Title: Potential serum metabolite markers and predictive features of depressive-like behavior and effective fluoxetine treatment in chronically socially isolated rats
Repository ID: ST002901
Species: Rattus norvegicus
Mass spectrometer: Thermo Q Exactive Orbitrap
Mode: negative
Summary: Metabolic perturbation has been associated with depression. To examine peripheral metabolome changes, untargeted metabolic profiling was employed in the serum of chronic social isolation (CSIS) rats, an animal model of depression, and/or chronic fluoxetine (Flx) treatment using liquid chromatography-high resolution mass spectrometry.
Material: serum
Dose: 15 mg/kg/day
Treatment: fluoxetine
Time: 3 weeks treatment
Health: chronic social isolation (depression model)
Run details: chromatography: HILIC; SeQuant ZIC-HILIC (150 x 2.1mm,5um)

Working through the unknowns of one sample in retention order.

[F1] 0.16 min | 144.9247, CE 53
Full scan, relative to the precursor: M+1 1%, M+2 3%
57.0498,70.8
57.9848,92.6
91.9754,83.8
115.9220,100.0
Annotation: Likely inorganic or metal-containing ion. Estimated probability 0.65.

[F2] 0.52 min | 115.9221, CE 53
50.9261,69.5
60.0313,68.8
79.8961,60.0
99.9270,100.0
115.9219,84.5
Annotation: Likely inorganic or metal-containing ion. Estimated probability 0.65.

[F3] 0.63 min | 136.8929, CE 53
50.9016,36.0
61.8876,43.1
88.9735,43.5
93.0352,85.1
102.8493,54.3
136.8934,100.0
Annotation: Likely inorganic or metal-containing ion. Estimated probability 0.65. The spectrum may be mixed.
